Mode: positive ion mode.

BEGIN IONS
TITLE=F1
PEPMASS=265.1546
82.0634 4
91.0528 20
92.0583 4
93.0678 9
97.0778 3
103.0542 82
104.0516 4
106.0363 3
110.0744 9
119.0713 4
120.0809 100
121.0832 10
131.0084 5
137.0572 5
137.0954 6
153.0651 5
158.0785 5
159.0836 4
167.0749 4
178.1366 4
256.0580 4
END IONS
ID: Tentatively Phenylalanylvaline, CC(C)C(NC(=O)C(N)Cc1ccccc1)C(=O)O or a related isomer (C14H20N2O3, [M+H]+). Likely class: Carboxylic acids and derivatives. tR 2.7 min.
Candidates for C14H20N2O3 [M+H]+, with the chance of each: Phenylalanylvaline, CC(C)C(NC(=O)C(N)Cc1ccccc1)C(=O)O (64%) | something else (36%)
Annotated peaks: m/z 82.0634 C5H8N+ | m/z 91.0528 C7H7+ | m/z 103.0542 C8H7+ | m/z 120.0809 C8H10N+ | m/z 137.0954 C9H13O+ | m/z 153.0651 C7H9N2O2+

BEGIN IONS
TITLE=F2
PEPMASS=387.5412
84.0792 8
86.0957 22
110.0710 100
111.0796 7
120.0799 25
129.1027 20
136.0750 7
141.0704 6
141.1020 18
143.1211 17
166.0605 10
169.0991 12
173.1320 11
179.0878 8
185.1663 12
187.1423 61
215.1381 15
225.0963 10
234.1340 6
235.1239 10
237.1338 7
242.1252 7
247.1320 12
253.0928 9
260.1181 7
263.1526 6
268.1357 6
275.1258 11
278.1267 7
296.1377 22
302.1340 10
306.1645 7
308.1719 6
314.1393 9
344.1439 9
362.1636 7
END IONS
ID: By mass alone: 141.0704 C11H9+, 86.0957 C5H12N+, 84.0792 C5H10N+. Possible markers: 86.0957 (leucine or isoleucine immonium). tR 3.0 min.

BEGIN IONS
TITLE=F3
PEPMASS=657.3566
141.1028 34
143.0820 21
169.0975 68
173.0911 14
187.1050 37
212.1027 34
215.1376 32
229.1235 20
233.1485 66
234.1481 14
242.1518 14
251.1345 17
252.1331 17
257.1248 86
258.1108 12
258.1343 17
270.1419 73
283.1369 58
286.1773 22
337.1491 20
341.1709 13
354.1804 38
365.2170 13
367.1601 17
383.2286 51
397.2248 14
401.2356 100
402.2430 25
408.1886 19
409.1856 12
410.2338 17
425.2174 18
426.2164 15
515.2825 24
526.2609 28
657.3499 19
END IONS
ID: Likely formula C28H48N8O10 ([M+H]+, ion C28H49N8O10+). tR 3.1 min.
Annotated peaks: m/z 141.1028 C7H13N2O+ | m/z 143.0820 C6H11N2O2+ | m/z 169.0975 C8H13N2O2+ | m/z 212.1027 C9H14N3O3+ | m/z 252.1331 C12H18N3O3+ | m/z 657.3499 precursor

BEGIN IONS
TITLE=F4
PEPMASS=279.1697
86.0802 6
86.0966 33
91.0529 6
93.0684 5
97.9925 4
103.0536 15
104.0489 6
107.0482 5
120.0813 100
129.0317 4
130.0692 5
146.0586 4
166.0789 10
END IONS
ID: Likely formula C15H22N2O3 ([M+H]+, ion C15H23N2O3+). A better scan would help confirm this. tR 3.3 min.
Annotated peaks: m/z 86.0966 C5H12N+ | m/z 91.0529 C7H7+ | m/z 93.0684 C7H9+ | m/z 103.0536 C8H7+ | m/z 104.0489 C7H6N+ | m/z 107.0482 C7H7O+ | m/z 120.0813 C8H10N+ | m/z 129.0317 C9H5O+ | m/z 146.0586 C9H8NO+

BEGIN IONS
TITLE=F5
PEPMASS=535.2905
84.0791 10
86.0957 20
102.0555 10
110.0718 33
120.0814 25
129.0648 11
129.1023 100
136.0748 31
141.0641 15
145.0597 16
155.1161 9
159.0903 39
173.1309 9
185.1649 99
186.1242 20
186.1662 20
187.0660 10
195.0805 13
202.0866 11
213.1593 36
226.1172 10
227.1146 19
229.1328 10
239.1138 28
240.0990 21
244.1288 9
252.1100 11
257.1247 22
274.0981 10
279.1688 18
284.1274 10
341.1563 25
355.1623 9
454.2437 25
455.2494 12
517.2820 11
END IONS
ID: Likely formula C25H38N6O7 ([M+H]+, ion C25H39N6O7+). A better scan would help confirm this. tR 3.6 min.
Candidates for C25H38N6O7 [M+H]+, with the chance of each: CCC(C)C(NC(=O)C(Cc1ccccc1)NC(=O)C(CCC(N)=O)NC(=O)C(N)CCC(N)=O)C(=O)O (in silico) (5%) | CC(C)CC(NC(=O)C(Cc1ccccc1)NC(=O)C(CCC(N)=O)NC(=O)C(N)CCC(N)=O)C(=O)O (in silico) (5%) | something else (90%)
Annotated peaks: m/z 84.0791 C5H10N+ | m/z 86.0957 C5H12N+ | m/z 102.0555 C4H8NO2+ | m/z 110.0718 C5H8N3+ | m/z 120.0814 C8H10N+ | m/z 129.0648 C5H9N2O2+ | m/z 129.1023 C6H13N2O+ | m/z 136.0748 C8H10NO+ | m/z 145.0597 C5H9N2O3+ | m/z 159.0903 C10H11N2+ | m/z 173.1309 C13H17+ | m/z 185.1649 C10H21N2O+ | m/z 186.1242 C8H16N3O2+ | m/z 195.0805 C14H11O+ | m/z 202.0866 C12H12NO2+ | m/z 213.1593 C11H21N2O2+ | m/z 229.1328 C14H17N2O+ | m/z 244.1288 C10H18N3O4+ | m/z 257.1247 C10H17N4O4+ | m/z 274.0981 C17H12N3O+ | m/z 284.1274 C17H18NO3+ | m/z 454.2437 C24H32N5O4+ (loss of CH7NO3) | m/z 517.2820 C25H37N6O6+ (loss of H2O)

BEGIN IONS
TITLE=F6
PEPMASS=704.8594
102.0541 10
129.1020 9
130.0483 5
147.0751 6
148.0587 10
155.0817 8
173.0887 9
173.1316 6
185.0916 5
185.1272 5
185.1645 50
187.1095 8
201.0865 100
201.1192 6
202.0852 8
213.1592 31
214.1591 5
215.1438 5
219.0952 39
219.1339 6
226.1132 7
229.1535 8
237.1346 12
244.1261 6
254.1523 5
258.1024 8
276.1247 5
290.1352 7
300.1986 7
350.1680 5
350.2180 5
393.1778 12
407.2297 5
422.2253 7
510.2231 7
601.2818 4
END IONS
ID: By mass alone: 147.0751 C5H11N2O3+, 102.0541 C4H8NO2+. tR 3.6 min.

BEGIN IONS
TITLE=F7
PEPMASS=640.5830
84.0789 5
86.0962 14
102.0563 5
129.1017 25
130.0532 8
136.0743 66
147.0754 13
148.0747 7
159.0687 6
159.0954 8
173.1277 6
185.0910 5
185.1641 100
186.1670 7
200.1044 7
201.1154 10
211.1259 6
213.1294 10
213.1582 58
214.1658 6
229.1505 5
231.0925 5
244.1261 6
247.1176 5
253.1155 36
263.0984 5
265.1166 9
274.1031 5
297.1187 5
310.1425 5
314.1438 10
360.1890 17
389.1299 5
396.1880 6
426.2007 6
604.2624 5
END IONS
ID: By mass alone: 102.0563 C4H8NO2+, 86.0962 C5H12N+. tR 3.7 min.

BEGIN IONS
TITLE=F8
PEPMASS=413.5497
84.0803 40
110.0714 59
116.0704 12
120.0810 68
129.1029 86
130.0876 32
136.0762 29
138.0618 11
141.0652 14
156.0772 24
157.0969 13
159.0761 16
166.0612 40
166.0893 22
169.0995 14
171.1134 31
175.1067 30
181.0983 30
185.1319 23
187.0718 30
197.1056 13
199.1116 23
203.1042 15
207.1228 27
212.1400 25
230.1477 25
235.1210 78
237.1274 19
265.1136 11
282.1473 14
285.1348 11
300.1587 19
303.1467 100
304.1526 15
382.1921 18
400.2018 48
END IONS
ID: By mass alone: 130.0876 C6H12NO2+, 116.0704 C5H10NO2+, 84.0803 C5H10N+. Possible markers: 84.0803 (lysine or pipecolate immonium). tR 3.8 min.

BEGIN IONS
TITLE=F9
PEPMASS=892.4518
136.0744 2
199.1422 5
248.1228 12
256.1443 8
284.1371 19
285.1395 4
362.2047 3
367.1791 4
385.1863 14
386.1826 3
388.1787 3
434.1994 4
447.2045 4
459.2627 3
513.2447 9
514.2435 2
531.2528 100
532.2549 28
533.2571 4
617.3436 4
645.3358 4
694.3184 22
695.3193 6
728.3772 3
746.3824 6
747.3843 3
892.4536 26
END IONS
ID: [M+H]+ of C44H61N9O11; probably CC(C)C(N)C(=O)NC(C(=O)NC(Cc1ccc(O)cc1)C(=O)N1CCCC1C(=O)NC(Cc1c[nH]c2ccccc12)C(=O)NC(C(=O)NC(CCC(N)=O)C(=O)O)C(C)O)C(C)C or a near isomer. Likely class: Polypeptides. tR 3.8 min.
Candidates for C44H61N9O11 [M+H]+, with the chance of each: CC(C)C(N)C(=O)NC(C(=O)NC(Cc1ccc(O)cc1)C(=O)N1CCCC1C(=O)NC(Cc1c[nH]c2ccccc12)C(=O)NC(C(=O)NC(CCC(N)=O)C(=O)O)C(C)O)C(C)C (77%) | something else (23%)
Annotated peaks: m/z 256.1443 C15H18N3O+ | m/z 892.4536 precursor

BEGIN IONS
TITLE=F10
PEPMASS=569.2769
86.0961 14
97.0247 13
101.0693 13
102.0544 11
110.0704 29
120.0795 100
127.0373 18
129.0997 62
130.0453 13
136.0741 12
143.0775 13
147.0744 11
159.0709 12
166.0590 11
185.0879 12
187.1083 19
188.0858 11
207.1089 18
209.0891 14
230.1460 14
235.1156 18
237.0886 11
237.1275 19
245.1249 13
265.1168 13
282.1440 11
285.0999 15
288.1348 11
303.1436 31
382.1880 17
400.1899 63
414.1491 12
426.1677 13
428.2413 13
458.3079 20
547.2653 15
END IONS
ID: By mass alone: 102.0544 C4H8NO2+, 101.0693 C4H9N2O+, 86.0961 C5H12N+. tR 4.0 min.

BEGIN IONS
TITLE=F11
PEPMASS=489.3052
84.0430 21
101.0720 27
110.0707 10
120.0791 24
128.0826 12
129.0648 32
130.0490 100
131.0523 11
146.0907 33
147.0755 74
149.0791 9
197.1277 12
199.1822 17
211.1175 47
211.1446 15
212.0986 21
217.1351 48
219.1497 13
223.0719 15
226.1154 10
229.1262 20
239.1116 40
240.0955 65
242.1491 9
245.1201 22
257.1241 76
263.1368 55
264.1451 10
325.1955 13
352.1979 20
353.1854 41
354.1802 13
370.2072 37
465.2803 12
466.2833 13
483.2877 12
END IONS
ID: Likely formula C26H40N4O5 ([M+H]+, ion C26H41N4O5+). Likely class: Polypeptides. A better scan would help confirm this. tR 4.2 min.
Annotated peaks: m/z 101.0720 C4H9N2O+ | m/z 110.0707 C5H8N3+ | m/z 120.0791 C8H10N+ | m/z 128.0826 C5H10N3O+ | m/z 129.0648 C5H9N2O2+ | m/z 130.0490 C5H8NO3+ | m/z 146.0907 C5H12N3O2+ | m/z 147.0755 C5H11N2O3+ | m/z 197.1277 C10H17N2O2+ | m/z 199.1822 C11H23N2O+ | m/z 211.1175 C9H15N4O2+ | m/z 211.1446 C11H19N2O2+ | m/z 217.1351 C13H17N2O+ | m/z 219.1497 C13H19N2O+ | m/z 223.0719 C10H11N2O4+ | m/z 239.1116 C10H15N4O3+ | m/z 240.0955 C10H14N3O4+ | m/z 242.1491 C11H20N3O3+ | m/z 257.1241 C10H17N4O4+ | m/z 353.1854 C16H25N4O5+

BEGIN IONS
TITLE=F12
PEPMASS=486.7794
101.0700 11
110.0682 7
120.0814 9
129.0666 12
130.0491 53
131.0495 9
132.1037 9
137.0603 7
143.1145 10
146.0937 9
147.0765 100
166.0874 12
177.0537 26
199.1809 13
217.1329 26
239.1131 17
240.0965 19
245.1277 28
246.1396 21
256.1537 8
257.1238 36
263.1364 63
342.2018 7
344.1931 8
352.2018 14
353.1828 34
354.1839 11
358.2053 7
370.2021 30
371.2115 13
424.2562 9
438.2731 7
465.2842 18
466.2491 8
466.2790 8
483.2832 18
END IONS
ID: By mass alone: 132.1037 C6H14NO2+, 101.0700 C4H9N2O+. tR 4.2 min.

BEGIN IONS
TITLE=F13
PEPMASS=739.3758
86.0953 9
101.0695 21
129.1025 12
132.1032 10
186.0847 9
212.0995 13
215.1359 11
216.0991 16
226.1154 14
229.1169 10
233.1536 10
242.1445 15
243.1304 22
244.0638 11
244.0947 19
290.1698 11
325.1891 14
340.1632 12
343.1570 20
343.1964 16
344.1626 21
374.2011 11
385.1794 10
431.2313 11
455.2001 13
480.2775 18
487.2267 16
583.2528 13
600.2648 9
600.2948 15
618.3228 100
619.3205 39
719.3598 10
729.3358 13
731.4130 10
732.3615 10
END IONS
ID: By mass alone: 132.1032 C6H14NO2+, 101.0695 C4H9N2O+, 86.0953 C5H12N+. tR 4.3 min.

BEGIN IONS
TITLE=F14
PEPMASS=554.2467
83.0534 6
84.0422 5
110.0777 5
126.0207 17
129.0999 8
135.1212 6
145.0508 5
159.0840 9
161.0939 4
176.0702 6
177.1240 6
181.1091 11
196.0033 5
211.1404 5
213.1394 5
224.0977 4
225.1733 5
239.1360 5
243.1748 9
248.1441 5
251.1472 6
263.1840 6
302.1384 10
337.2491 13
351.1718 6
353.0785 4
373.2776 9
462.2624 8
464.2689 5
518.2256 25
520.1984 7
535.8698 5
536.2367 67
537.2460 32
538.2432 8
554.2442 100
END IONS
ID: Mass differences fit H2O to 536.2367, 2 H2O to 518.2256. tR 4.3 min.

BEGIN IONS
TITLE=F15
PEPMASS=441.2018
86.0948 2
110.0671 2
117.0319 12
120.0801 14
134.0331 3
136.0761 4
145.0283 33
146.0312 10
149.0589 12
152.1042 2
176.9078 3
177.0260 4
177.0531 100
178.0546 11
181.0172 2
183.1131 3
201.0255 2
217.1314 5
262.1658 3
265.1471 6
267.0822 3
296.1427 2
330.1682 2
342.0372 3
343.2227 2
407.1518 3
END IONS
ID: [M+H]+ of C24H28N2O6, probably Diferuloyl putrescine, COc1cc(C=CC(=O)NCCCCNC(=O)C=Cc2ccc(O)c(OC)c2)ccc1O. Likely class: Cinnamic acids and derivatives. tR 4.4 min.
Candidates for C24H28N2O6 [M+H]+, with the chance of each: Diferuloyl putrescine, COc1cc(C=CC(=O)NCCCCNC(=O)C=Cc2ccc(O)c(OC)c2)ccc1O (86%) | something else (14%)
Annotated peaks: m/z 117.0319 C8H5O+ | m/z 120.0801 C8H10N+ | m/z 136.0761 C8H10NO+ | m/z 145.0283 C9H5O2+ | m/z 149.0589 C9H9O2+ | m/z 177.0531 C10H9O3+ feruloyl acylium

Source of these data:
Organism: Mus musculus
Instrument: maXis
Background: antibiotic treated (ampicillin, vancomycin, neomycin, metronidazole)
Treatment: vehicle gavage
Method: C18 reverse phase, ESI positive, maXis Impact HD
Health: healthy
Extract: methanol-water (7:3)
Material: stomach
Data set: Antibiotic Mice All Tissue
